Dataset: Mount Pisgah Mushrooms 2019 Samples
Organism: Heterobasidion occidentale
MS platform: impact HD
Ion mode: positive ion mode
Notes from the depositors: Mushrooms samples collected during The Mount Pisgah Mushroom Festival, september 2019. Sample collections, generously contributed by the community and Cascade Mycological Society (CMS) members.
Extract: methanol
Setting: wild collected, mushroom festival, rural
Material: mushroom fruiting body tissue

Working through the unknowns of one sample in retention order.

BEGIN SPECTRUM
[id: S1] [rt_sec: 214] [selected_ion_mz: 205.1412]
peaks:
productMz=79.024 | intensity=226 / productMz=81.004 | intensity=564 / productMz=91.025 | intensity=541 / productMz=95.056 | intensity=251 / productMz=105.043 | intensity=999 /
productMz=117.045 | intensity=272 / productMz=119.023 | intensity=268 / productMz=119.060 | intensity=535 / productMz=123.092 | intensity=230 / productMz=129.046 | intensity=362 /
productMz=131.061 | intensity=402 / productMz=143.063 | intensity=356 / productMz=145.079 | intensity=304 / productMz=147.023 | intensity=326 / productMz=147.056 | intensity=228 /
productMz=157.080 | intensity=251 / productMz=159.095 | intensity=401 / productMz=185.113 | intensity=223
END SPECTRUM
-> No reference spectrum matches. No formula scored well. Fragments with one fitting formula: 123.092 C7H11N2+.

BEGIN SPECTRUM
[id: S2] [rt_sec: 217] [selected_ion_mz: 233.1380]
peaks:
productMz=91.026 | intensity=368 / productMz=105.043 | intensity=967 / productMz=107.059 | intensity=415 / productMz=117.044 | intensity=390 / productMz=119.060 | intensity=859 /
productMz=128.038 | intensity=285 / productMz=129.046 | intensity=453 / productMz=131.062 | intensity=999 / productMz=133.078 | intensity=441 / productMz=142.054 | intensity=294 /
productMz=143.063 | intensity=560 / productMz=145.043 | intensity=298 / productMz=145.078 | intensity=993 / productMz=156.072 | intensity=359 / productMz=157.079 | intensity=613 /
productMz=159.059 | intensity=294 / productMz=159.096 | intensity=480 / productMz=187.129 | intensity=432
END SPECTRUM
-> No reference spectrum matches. No formula scored well. Fragments with one fitting formula: 119.060 C7H7N2+, 117.044 C7H5N2+.

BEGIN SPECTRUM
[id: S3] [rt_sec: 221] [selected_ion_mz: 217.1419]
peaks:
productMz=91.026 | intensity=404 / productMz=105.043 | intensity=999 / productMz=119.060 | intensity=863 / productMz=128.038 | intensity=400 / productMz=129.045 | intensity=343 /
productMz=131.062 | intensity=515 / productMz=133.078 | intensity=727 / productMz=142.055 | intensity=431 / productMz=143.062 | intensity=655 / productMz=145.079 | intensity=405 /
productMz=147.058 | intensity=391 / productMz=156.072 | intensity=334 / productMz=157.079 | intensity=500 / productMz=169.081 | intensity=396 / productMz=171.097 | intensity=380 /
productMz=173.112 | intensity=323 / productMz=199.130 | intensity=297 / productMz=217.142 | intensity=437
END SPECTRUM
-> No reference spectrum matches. No formula scored well. Losses from the precursor: H2O to 199.130.

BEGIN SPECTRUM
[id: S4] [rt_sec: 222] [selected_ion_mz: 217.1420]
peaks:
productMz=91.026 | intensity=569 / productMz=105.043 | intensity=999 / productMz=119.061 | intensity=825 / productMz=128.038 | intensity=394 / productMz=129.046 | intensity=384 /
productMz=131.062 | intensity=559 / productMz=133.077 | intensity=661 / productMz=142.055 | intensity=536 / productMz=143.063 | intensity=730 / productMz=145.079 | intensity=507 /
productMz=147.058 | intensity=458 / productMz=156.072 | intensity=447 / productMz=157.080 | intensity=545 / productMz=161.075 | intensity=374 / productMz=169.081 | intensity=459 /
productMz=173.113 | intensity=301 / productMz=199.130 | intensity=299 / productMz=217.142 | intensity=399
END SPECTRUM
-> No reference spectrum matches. No formula scored well. Losses from the precursor: H2O to 199.130.

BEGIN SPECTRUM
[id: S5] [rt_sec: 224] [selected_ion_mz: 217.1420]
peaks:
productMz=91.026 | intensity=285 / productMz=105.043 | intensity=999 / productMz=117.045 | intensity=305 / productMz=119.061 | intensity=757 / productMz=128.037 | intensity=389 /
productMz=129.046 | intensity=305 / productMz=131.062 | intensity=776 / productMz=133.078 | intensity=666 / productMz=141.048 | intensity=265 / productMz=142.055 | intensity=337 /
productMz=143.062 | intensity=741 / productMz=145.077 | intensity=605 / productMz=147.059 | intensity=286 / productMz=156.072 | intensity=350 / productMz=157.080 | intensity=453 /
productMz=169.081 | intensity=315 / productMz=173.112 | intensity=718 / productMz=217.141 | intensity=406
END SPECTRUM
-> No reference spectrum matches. No formula scored well.

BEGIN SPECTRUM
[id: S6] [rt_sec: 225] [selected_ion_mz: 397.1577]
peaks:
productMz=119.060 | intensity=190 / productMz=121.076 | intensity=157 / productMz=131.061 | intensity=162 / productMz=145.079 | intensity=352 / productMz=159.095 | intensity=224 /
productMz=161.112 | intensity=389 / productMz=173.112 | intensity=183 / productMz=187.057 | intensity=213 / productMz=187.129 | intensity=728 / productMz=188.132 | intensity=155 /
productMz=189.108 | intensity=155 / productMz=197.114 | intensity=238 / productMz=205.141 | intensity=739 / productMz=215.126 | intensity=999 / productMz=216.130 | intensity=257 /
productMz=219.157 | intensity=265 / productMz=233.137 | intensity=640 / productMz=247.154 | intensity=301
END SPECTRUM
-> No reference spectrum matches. No formula scored well. Fragments with one fitting formula: 121.076 C7H9N2+, 119.060 C7H7N2+.

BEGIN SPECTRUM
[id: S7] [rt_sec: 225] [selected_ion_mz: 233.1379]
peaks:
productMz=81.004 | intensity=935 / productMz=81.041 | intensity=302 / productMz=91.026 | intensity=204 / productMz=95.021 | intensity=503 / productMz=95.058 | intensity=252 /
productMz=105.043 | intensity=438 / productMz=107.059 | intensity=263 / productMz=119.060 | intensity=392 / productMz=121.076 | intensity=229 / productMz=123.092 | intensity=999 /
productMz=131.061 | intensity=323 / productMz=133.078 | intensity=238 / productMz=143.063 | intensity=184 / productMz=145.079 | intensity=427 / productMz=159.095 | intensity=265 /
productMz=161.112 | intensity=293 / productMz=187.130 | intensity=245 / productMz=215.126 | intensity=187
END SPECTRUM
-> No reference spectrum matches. No formula scored well. Losses from the precursor: H2O to 215.126. Fragments with one fitting formula: 123.092 C7H11N2+, 121.076 C7H9N2+, 119.060 C7H7N2+.

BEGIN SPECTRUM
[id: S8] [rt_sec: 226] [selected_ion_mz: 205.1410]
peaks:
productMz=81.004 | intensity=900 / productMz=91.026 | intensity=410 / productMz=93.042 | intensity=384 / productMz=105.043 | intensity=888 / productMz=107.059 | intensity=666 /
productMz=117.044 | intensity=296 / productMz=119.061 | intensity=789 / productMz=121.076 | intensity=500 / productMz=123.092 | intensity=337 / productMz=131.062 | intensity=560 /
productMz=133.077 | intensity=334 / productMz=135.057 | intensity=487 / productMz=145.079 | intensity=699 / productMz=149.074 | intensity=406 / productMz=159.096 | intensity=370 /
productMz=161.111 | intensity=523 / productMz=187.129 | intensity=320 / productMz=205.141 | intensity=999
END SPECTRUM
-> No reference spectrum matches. No formula scored well. Losses from the precursor: H2O to 187.129. Fragments with one fitting formula: 123.092 C7H11N2+.
